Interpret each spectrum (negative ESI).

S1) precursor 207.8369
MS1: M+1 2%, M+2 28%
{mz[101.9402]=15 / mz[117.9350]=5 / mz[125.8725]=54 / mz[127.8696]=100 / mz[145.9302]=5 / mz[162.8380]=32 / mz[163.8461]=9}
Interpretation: Likely inorganic or metal-containing ion. Observed at 12.3 min. Collision energy 35.

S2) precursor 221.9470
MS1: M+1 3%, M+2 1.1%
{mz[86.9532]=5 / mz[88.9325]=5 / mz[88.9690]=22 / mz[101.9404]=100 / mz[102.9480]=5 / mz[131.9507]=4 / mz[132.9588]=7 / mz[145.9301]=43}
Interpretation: Likely inorganic or metal-containing ion. Observed at 12.3 min. Collision energy 35.

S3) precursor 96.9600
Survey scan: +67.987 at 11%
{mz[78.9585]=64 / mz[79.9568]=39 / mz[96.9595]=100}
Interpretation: Composition HO4S-; not identified further. Possibly formed in the source. Observed at 12.3 min. Collision energy 35.

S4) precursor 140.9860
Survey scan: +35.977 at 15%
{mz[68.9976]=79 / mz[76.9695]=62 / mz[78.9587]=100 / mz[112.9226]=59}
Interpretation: Likely inorganic or metal-containing ion. Observed at 12.3 min. Collision energy 35.

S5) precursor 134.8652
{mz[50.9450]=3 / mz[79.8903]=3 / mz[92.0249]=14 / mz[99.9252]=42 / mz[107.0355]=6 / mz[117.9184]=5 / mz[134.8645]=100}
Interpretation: Likely inorganic or metal-containing ion. The spectrum may be mixed. Observed at 12.3 min. Collision energy 35.

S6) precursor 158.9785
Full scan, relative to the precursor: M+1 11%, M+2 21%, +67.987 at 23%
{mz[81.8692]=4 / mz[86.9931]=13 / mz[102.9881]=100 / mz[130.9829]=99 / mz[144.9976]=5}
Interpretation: Probably not a sample metabolite as such: magnesium adduct ion, MgC3H3O6-. Observed at 12.3 min. Collision energy 35.

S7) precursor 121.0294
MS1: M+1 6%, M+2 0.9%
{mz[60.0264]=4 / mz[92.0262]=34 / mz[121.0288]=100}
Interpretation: [M-H]- of C7H6O2; best candidate, uncertain: 4-hydroxybenzaldehyde, O=Cc1ccc(O)cc1. Class: Organooxygen compounds. This scan alone may not settle the call. Observed at 12.3 min. Collision energy 35.
Candidates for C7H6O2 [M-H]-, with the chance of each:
4-hydroxybenzaldehyde, O=Cc1ccc(O)cc1 (60%)
3-Hydroxybenzaldehyde, O=Cc1cccc(O)c1 (16%)
3-(hydroxymethylidene)cyclopenta-1,4-diene-1-carbaldehyde, O=CC1=CC(=CO)C=C1 (3%)
none of these (21%)
Annotated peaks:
92.0262 C6H4O-•
121.0288 C7H5O2- precursor

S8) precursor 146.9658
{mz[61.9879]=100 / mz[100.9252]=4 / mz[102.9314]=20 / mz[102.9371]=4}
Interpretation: Likely inorganic or metal-containing ion. This scan alone may not settle the call. Observed at 12.3 min. Collision energy 35.

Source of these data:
Sample origin: Homo sapiens
MS platform: Thermo Fusion Tribrid Orbitrap
Preparation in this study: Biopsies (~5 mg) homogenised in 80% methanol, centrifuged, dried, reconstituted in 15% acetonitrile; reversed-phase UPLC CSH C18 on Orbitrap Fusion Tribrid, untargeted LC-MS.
Sample: clinical group: ulcerative colitis; treatment: after FMT-AID; material: colon biopsy; chromatography: Reversed phase; ACQUITY UPLC CSH C18 (100 x 1 mm, 1.7 um); sample source: Biopsy
Title: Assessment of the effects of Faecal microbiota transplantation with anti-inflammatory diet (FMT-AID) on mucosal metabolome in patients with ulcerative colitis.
